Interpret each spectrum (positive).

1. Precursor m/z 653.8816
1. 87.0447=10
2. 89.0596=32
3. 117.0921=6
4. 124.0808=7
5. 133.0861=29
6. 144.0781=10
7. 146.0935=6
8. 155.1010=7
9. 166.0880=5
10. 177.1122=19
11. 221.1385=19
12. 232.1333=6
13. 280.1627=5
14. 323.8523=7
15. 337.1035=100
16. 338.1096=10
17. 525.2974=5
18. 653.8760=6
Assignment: Low-mass fragments fit 89.0596 C4H9O2+, 87.0447 C4H7O2+. RT = 241 s

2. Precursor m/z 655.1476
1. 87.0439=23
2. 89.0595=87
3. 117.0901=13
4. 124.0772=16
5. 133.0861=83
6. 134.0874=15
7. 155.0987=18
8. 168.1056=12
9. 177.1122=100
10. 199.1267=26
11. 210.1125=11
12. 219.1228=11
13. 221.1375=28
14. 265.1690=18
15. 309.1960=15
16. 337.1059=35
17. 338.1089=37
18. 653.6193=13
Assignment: Tentative formulas, best first: C22H32N4O17P+ (score 0.12, explains 96%). Low-mass fragments fit 89.0595 C4H9O2+, 87.0439 C4H7O2+. RT = 242 s

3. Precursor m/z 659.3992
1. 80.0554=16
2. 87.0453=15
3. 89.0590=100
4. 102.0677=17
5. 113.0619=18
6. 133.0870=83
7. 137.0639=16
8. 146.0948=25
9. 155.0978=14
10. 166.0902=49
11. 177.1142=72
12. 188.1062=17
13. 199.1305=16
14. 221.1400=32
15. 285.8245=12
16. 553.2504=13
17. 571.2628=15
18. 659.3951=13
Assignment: Low-mass fragments fit 89.0590 C4H9O2+, 87.0453 C4H7O2+. RT = 242 s

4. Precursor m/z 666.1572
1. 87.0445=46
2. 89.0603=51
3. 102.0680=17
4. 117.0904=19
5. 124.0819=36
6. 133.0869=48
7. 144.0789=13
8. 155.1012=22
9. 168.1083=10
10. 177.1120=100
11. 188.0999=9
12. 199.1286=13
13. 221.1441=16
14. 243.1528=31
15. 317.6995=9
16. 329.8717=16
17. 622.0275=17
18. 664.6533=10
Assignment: Low-mass fragments fit 89.0603 C4H9O2+, 87.0445 C4H7O2+. RT = 243 s

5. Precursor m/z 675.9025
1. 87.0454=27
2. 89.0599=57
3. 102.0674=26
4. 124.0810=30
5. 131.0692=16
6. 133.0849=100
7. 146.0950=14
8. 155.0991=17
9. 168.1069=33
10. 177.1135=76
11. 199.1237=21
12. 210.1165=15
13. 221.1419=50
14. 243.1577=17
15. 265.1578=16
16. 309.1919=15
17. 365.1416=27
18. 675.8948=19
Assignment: Low-mass fragments fit 89.0599 C4H9O2+, 87.0454 C4H7O2+. RT = 243 s

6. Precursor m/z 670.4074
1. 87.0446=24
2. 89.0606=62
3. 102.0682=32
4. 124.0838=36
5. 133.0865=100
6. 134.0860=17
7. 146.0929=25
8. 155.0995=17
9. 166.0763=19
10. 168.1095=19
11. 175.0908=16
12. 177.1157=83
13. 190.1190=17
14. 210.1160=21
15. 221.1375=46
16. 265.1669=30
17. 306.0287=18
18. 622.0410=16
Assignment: Low-mass fragments fit 89.0606 C4H9O2+, 87.0446 C4H7O2+. RT = 243 s

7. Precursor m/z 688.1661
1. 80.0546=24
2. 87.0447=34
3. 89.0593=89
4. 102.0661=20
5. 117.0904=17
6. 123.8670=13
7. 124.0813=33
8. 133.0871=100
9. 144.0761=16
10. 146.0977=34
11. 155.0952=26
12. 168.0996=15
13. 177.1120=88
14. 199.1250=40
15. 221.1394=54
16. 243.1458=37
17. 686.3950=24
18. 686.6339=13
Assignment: Low-mass fragments fit 89.0593 C4H9O2+, 87.0447 C4H7O2+. RT = 244 s

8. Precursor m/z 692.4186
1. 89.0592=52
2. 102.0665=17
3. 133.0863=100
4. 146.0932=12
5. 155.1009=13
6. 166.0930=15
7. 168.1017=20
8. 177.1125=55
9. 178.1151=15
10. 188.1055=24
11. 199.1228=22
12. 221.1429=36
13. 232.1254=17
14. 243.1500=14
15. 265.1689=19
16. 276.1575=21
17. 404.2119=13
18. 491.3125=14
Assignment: Low-mass fragments fit 89.0592 C4H9O2+. RT = 244 s

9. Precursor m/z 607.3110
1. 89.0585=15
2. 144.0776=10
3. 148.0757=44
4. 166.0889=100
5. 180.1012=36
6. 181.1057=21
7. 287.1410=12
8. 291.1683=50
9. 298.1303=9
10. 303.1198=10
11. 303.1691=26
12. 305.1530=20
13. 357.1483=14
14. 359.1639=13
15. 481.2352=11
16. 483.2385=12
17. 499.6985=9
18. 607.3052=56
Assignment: Best ion formula, uncertain: C33H43N4O7+. Class: Tetrapyrroles and derivatives. A better scan would help confirm this. RT = 245 s

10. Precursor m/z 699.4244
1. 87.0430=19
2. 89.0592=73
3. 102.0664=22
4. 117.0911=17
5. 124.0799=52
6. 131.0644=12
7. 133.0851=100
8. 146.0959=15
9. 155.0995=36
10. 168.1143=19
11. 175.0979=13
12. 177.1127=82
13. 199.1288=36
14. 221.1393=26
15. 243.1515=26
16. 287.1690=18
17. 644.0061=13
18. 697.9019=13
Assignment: Low-mass fragments fit 89.0592 C4H9O2+, 87.0430 C4H7O2+. RT = 245 s

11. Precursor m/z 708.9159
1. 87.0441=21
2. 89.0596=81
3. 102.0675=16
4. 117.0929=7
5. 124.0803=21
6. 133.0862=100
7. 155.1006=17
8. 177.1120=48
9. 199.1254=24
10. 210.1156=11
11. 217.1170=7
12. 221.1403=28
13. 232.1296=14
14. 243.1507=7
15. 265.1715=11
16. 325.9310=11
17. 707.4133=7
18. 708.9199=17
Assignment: Low-mass fragments fit 117.0929 C6H13O2+, 89.0596 C4H9O2+, 87.0441 C4H7O2+. RT = 245 s

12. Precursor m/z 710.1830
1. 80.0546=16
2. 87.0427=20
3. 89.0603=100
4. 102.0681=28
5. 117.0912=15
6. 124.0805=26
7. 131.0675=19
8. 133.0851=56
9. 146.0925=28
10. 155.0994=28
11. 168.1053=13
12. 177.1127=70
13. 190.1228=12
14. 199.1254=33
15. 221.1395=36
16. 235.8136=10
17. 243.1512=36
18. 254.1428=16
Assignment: Low-mass fragments fit 89.0603 C4H9O2+, 87.0427 C4H7O2+. RT = 245 s

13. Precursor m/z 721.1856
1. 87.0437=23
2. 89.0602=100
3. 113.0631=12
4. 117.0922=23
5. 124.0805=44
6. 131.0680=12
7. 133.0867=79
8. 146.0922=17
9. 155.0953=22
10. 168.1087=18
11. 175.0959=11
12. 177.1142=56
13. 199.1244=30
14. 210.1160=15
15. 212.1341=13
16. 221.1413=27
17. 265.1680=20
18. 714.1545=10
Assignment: Low-mass fragments fit 89.0602 C4H9O2+, 87.0437 C4H7O2+. RT = 246 s

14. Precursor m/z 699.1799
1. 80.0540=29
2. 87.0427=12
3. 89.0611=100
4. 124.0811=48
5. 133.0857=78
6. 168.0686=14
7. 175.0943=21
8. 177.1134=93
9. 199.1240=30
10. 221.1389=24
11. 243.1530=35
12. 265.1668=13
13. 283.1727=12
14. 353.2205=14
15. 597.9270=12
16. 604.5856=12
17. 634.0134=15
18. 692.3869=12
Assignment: Low-mass fragments fit 89.0611 C4H9O2+, 87.0427 C4H7O2+. RT = 246 s

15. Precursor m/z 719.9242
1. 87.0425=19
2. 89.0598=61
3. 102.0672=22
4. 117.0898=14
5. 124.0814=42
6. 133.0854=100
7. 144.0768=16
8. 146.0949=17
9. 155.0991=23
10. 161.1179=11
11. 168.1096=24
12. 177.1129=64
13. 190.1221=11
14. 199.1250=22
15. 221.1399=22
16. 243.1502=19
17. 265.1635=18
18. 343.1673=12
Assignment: Low-mass fragments fit 89.0598 C4H9O2+, 87.0425 C4H7O2+. RT = 246 s

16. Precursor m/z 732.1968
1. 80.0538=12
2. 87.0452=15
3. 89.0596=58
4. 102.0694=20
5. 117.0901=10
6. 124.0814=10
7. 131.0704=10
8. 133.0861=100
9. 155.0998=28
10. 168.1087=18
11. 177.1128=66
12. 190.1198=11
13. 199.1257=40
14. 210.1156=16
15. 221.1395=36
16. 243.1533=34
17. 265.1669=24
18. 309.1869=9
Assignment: Best ion formula, uncertain: C37H34NO15+. A better scan would help confirm this. RT = 246 s

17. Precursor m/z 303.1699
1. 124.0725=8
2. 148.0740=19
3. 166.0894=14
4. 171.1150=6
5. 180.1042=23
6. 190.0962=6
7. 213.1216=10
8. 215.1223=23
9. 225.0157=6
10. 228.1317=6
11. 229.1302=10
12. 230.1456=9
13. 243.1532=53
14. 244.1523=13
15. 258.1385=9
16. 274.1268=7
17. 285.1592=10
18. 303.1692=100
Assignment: Best ion formula, uncertain: C17H23N2O3+. RT = 246 s

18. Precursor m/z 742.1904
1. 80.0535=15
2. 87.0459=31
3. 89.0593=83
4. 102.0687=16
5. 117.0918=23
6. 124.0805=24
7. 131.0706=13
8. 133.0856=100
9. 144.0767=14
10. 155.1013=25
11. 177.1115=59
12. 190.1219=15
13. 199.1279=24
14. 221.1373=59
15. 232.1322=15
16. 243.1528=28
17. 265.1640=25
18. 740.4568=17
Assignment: Low-mass fragments fit 89.0593 C4H9O2+, 87.0459 C4H7O2+. RT = 247 s

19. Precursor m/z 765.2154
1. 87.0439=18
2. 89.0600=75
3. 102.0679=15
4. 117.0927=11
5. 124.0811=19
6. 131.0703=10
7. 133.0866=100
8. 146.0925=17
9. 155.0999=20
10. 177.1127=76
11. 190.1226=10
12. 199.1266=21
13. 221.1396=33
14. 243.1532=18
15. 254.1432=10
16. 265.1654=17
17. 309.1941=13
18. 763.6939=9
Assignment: Low-mass fragments fit 117.0927 C6H13O2+, 89.0600 C4H9O2+, 87.0439 C4H7O2+. RT = 248 s

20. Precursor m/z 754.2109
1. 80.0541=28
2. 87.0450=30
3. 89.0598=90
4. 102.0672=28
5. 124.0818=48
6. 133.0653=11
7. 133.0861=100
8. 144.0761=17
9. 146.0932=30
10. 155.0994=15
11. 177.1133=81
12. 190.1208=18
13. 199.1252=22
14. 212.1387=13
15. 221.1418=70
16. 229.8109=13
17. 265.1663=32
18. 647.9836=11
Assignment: Low-mass fragments fit 89.0598 C4H9O2+, 87.0450 C4H7O2+. RT = 248 s

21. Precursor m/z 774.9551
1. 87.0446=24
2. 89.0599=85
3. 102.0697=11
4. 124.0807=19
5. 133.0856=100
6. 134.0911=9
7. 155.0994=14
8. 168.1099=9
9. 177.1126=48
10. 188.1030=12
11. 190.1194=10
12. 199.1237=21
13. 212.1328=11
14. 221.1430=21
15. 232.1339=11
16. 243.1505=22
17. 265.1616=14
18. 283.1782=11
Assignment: Low-mass fragments fit 89.0599 C4H9O2+, 87.0446 C4H7O2+. RT = 248 s

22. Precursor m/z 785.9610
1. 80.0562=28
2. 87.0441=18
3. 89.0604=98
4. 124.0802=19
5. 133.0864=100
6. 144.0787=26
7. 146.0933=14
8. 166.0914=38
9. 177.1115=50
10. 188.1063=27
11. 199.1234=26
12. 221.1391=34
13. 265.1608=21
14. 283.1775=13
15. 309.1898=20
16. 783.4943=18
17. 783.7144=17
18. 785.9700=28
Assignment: Low-mass fragments fit 89.0604 C4H9O2+, 87.0441 C4H7O2+. RT = 248 s

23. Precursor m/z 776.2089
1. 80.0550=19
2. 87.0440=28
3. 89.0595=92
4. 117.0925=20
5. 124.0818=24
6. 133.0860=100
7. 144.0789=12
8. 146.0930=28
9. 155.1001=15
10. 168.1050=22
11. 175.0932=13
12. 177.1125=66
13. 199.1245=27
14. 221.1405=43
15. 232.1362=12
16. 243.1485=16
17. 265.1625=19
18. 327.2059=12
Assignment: Low-mass fragments fit 117.0925 C6H13O2+, 89.0595 C4H9O2+, 87.0440 C4H7O2+. RT = 248 s

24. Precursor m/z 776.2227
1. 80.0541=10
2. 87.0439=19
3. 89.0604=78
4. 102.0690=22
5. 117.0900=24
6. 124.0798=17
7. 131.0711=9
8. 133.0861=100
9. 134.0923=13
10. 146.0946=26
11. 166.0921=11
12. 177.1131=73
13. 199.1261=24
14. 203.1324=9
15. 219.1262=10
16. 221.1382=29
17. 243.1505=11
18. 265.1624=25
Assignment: Best ion formula, uncertain: C32H42NO21+. A better scan would help confirm this. RT = 249 s

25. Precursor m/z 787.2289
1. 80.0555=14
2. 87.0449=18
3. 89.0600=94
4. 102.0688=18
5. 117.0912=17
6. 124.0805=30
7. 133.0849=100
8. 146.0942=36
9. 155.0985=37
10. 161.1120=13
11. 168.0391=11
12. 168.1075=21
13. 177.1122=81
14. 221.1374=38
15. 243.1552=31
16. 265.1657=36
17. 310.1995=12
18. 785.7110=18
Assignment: Low-mass fragments fit 89.0600 C4H9O2+, 87.0449 C4H7O2+. RT = 249 s

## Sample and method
Organism or sample type: Homo sapiens
Instrument: impact
Study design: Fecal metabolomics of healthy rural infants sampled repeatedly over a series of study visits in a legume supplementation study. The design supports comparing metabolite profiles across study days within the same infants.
Sample metadata: material: feces; extract: ethanol-water (9:1); time: day 2; clinical group: healthy; method: C18 reverse phase, ESI positive, Maxis Impact HD
Dataset: Malawi Legume Study
Accession: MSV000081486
